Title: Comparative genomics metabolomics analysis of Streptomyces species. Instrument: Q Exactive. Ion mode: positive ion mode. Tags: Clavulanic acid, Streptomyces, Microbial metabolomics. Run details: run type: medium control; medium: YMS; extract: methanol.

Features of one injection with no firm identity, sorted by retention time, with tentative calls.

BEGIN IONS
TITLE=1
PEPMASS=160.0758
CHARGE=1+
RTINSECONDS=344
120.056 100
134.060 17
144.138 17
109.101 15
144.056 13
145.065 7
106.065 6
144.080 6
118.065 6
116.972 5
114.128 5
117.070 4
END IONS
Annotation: Ion formula C10H10NO+; adduct and structure open. This scan alone may not settle the call.

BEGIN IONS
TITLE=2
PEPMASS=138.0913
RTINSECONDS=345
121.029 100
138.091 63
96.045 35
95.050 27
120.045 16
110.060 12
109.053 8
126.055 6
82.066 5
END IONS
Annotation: Ion formula C8H12NO+; adduct and structure open.

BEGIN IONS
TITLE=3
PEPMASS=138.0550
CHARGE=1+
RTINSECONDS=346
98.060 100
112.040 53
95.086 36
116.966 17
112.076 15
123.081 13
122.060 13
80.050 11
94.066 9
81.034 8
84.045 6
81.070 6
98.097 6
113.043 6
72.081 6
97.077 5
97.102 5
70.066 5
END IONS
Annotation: Ion formula C7H8NO2+; adduct and structure open. This scan alone may not settle the call. Confidence 0.92.
Peak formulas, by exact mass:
  112.040 C5H6NO2+ (C2H2 lost)
  94.066 C6H8N+ (CO2 lost)
  84.045 C4H6NO+ (C3H2O lost)
  81.034 C5H5O+ (C2H3NO lost)
  80.050 C5H6N+ (C2H2O2 lost)

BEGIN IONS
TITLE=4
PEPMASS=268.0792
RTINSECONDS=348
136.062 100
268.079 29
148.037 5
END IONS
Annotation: Best ion formula, uncertain: C10H15NNaO6+. Another ion of the same compound would help confirm this.

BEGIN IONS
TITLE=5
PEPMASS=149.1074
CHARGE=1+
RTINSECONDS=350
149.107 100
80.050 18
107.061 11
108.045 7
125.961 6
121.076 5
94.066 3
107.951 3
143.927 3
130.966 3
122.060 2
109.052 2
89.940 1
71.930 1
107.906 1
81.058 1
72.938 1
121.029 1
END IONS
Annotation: Likely formula C9H12N2 ([M+H]+, ion C9H13N2+). Confidence 0.81.
Peak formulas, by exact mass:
  149.107 C9H13N2+ precursor
  121.076 C7H9N2+ (C2H4 lost)
  107.061 C6H7N2+ (C3H6 lost)
  94.066 C6H8N+ (C3H5N lost)
  80.050 C5H6N+ (C4H7N lost)

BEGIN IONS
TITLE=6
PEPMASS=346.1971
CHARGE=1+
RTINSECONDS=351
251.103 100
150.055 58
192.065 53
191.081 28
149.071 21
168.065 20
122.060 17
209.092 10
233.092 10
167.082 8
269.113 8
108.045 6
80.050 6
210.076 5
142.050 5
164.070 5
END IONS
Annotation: Low-mass fragments fit 168.065 C8H10NO3+, 167.082 C8H11N2O2+, 122.060 C7H8NO+, 108.045 C6H6NO+, 80.050 C5H6N+.

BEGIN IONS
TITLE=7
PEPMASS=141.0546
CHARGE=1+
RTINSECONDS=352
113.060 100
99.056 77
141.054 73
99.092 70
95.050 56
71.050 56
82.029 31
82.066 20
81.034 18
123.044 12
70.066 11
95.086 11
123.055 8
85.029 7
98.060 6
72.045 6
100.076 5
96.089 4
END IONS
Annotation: Neutral losses: H2O to 123.044, CO to 113.060, CH2O2 to 95.050, C2H4O2 to 81.034. Low-mass fragments fit 123.044 C7H7O2+, 113.060 C6H9O2+, 99.056 C4H7N2O+, 95.050 C6H7O+, 85.029 C4H5O2+, 82.029 C4H4NO+, 81.034 C5H5O+.

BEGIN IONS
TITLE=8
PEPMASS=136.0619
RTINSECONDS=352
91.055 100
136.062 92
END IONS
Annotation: Ion formula C5H6N5+; adduct and structure open.

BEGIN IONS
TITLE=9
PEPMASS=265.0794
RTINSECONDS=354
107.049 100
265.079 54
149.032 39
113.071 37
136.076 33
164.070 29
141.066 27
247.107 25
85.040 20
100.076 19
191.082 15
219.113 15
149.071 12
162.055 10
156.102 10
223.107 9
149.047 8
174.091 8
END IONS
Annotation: [M+Na]+ of C10H14N2O5; probably Thymidine, Cc1cn(C2CC(O)C(CO)O2)c(=O)[nH]c1=O or a near isomer. Confidence 0.72.
Peak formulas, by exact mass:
  265.079 C10H14N2NaO5+ precursor
  191.082 C10H11N2O2+ (H3NaO3 lost)
  164.070 C9H10NO2+ (CH4NNaO3 lost)
  162.055 C9H8NO2+ (CH6NNaO3 lost)
  156.102 C8H14NO2+ (C2NNaO3 lost)
  149.071 C8H9N2O+ (C2H5NaO4 lost)
  149.032 C5H6N2NaO2+ (C5H8O3 lost)
  141.066 C6H9N2O2+ (C4H5NaO3 lost)
  136.076 C8H10NO+ (C2H4NNaO4 lost)
  113.071 C5H9N2O+ (C5H5NaO4 lost)
  107.049 C7H7O+ (C3H7N2NaO4 lost)
  100.076 C5H10NO+ (C5H4NNaO4 lost)
  85.040 C3H5N2O+ (C7H9NaO4 lost)
Structure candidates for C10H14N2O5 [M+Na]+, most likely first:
  Thymidine, Cc1cn(C2CC(O)C(CO)O2)c(=O)[nH]c1=O (0.36)
  Cc1cn(C2OCC(O)C2CO)c(=O)nc1O (0.03)
  none of these (0.61)

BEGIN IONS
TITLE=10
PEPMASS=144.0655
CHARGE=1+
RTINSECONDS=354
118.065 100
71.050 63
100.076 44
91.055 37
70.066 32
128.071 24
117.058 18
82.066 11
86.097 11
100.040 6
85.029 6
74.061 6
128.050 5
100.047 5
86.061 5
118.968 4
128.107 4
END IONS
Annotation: Ion formula C6H10NO3+; adduct and structure open.

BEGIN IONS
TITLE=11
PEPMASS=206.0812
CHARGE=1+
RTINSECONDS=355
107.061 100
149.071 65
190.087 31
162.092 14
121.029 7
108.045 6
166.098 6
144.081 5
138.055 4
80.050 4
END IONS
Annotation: Ion formula C11H12NO3+; adduct and structure open. This scan alone may not settle the call. Some main peaks are unassigned, so the spectrum may be mixed.

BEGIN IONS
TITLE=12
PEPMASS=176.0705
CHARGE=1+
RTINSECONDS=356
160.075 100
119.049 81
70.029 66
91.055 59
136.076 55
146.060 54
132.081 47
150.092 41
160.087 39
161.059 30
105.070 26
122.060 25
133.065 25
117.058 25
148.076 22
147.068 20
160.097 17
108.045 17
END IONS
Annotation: Ion formula C10H10NO2+; adduct and structure open. Confidence 0.99.
Peak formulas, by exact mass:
  148.076 C9H10NO+ (CO lost)
  147.068 C9H9NO+•
  146.060 C9H8NO+ (CH2O lost)
  133.065 C9H9O+ (HNCO lost)
  132.081 C9H10N+ (CO2 lost)
  122.060 C7H8NO+ (C3H2O lost)
  119.049 C8H7O+ (C2H3NO lost)
  117.058 C8H7N+•
  108.045 C6H6NO+ (C4H4O lost)
  105.070 C8H9+ (C2HNO2 lost)
  91.055 C7H7+ (C3H3NO2 lost)
  70.029 C3H4NO+ (C7H6O lost)

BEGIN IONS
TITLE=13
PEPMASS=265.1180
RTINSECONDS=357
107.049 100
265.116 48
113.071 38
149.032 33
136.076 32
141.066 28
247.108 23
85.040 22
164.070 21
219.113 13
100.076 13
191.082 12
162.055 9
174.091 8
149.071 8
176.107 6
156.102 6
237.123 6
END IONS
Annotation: Likely formula C13H16N2O4 ([M+H]+, ion C13H17N2O4+). Likely class: Carboxylic acids and derivatives. Confidence 0.88.
Peak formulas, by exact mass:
  265.116 C13H17N2O4+ precursor
  247.108 C13H15N2O3+ (H2O lost)
  237.123 C12H17N2O3+ (CO lost)
  219.113 C12H15N2O2+ (CH2O2 lost)
  191.082 C10H11N2O2+ (C3H6O2 lost)
  176.107 C11H14NO+ (C2H3NO3 lost)
  174.091 C11H12NO+ (C2H5NO3 lost)
  164.070 C9H10NO2+ (C4H7NO2 lost)
  162.055 C9H8NO2+ (C4H9NO2 lost)
  156.102 C8H14NO2+ (C5H3NO2 lost)
  149.071 C8H9N2O+ (C5H8O3 lost)
  141.066 C6H9N2O2+ (C7H8O2 lost)
  136.076 C8H10NO+ (C5H7NO3 lost)
  113.071 C5H9N2O+ (C8H8O3 lost)
  107.049 C7H7O+ (C6H10N2O3 lost)
  100.076 C5H10NO+ (C8H7NO3 lost)
  85.040 C3H5N2O+ (C10H12O3 lost)
Structure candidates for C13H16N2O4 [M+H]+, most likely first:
  CC(O)C1NC(=O)C(Cc2ccc(O)cc2)NC1=O (0.43)
  none of these (0.57)

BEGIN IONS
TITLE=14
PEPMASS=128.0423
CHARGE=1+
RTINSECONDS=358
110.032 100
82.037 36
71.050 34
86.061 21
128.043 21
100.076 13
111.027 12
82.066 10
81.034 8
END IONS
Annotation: Ion formula C6H7O3+; adduct and structure open. What was isolated is the M+1 isotope of that ion.

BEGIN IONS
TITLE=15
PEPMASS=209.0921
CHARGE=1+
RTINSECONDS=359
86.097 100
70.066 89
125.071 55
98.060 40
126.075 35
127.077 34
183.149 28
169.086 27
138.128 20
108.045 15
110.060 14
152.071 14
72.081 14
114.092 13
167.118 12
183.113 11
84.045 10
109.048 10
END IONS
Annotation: Best ion formula, uncertain: C10H13N2O3+. Confidence 0.75.
Peak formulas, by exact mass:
  169.086 C9H13O3+ (CN2 lost)
  152.071 C8H10NO2+ (C2H3NO lost)
  125.071 C6H9N2O+ (C4H4O2 lost)
  110.060 C6H8NO+ (C4H5NO2 lost)
  108.045 C6H6NO+ (C4H7NO2 lost)
  98.060 C5H8NO+ (C5H5NO2 lost)
  84.045 C4H6NO+ (C6H7NO2 lost)
  72.081 C4H10N+ (C6H3NO3 lost)
  70.066 C4H8N+ (C6H5NO3 lost)

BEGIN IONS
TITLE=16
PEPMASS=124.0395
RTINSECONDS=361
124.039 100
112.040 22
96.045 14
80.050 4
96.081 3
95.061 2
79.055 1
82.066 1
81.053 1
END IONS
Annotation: Likely formula C6H5NO2 ([M+H]+, ion C6H6NO2+). Confidence 0.77.
Peak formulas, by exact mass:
  124.039 C6H6NO2+ precursor
  96.045 C5H6NO+ (CO lost)
  80.050 C5H6N+ (CO2 lost)

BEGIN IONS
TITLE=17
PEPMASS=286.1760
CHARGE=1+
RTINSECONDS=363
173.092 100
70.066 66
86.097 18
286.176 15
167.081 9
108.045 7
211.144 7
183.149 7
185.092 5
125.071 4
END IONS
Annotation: Tentatively Ile-Pro-Gly, CCC(C)C(N)C(=O)N1CCCC1C(=O)NCC(=O)O or a related isomer (C13H23N3O4, [M+H]+). Likely class: Carboxylic acids and derivatives. Confidence 0.51.
Peak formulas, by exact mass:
  286.176 C13H24N3O4+ precursor
  211.144 C11H19N2O2+ (C2H5NO2 lost)
  185.092 C8H13N2O3+ (C5H11NO lost)
  183.149 C10H19N2O+ (C3H5NO3 lost)
  173.092 C7H13N2O3+ (C6H11NO lost)
  167.081 C8H11N2O2+ (C5H13NO2 lost)
  125.071 C6H9N2O+ (C7H15NO3 lost)
  108.045 C6H6NO+ (C7H18N2O3 lost)
  86.097 C5H12N+
  70.066 C4H8N+
Structure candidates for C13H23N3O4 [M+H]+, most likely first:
  Leu-Pro-Gly, CC(C)CC(N)C(=O)N1CCCC1C(=O)NCC(=O)O (0.30)
  Ile-Pro-Gly, CCC(C)C(N)C(=O)N1CCCC1C(=O)NCC(=O)O (0.10)
  none of these (0.60)

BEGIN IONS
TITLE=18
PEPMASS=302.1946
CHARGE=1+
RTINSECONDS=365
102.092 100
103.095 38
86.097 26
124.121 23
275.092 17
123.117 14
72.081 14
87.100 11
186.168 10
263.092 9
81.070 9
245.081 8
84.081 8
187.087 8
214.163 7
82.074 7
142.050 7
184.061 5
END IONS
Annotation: Low-mass fragments fit 142.050 C6H8NO3+, 123.117 C9H15+, 102.092 C5H12NO+, 81.070 C6H9+.

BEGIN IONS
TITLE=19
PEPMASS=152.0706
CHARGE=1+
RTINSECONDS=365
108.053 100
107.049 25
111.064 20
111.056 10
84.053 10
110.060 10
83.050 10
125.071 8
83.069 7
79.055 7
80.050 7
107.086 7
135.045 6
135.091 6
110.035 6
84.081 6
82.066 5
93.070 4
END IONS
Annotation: Ion formula C8H10NO2+; adduct and structure open. Some main peaks are unassigned, so the spectrum may be mixed.

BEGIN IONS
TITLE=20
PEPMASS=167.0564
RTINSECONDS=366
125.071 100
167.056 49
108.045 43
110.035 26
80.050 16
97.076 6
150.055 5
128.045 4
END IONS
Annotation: Best ion formula, uncertain: C6H7N4O2+. This scan alone may not settle the call.

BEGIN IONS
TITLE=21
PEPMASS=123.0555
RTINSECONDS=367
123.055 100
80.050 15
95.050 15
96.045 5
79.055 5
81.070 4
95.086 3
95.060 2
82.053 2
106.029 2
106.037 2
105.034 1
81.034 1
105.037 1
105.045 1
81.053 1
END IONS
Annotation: Tentatively Nicotinamide, NC(=O)c1cccnc1 (C6H6N2O, [M+H]+).

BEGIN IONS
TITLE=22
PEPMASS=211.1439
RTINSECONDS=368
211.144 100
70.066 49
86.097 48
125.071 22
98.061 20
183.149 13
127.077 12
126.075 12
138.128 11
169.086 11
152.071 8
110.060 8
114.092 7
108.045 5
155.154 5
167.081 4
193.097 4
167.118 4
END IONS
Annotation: [M+H]+ of C11H18N2O2; probably Cyclo(proline-leucine), CC(C)CC1NC(=O)C2CCCN2C1=O or a near isomer. Likely class: Carboxylic acids and derivatives. Confidence 0.77.
Peak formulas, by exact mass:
  211.144 C11H19N2O2+ precursor
  183.149 C10H19N2O+ (CO lost)
  167.118 C9H15N2O+ (C2H4O lost)
  167.081 C8H11N2O2+ (C3H8 lost)
  155.154 C9H19N2+ (C2O2 lost)
  152.071 C8H10NO2+ (C3H9N lost)
  138.128 C9H16N+ (C2H3NO2 lost)
  125.071 C6H9N2O+ (C5H10O lost)
  114.092 C6H12NO+ (C5H7NO lost)
  110.060 C6H8NO+ (C5H11NO lost)
  108.045 C6H6NO+ (C5H13NO lost)
  98.061 C5H8NO+ (C6H11NO lost)
  86.097 C5H12N+ (C6H7NO2 lost)
  70.066 C4H8N+ (C7H11NO2 lost)
Structure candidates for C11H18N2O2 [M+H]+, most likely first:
  Cyclo(proline-leucine), CC(C)CC1NC(=O)C2CCCN2C1=O (0.77)
  CC(C)CC1C(=O)NC2CCCN2C1=O (0.05)
  none of these (0.18)

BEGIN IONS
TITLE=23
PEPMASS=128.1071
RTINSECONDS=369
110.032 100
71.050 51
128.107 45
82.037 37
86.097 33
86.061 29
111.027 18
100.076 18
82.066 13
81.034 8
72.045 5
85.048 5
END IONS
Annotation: Likely formula C7H13NO ([M+H]+, ion C7H14NO+).

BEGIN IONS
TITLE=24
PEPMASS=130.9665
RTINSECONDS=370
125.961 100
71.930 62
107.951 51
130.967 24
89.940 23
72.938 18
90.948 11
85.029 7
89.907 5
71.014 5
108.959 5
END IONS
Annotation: Likely inorganic or metal-containing ion. Confidence 0.80.

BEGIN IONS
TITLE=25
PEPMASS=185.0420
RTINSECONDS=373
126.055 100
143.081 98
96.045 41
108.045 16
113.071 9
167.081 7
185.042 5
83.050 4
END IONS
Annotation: Ion formula C6H10NaO5+; adduct and structure open. Another ion of the same compound would help confirm this. Some main peaks are unassigned, so the spectrum may be mixed.
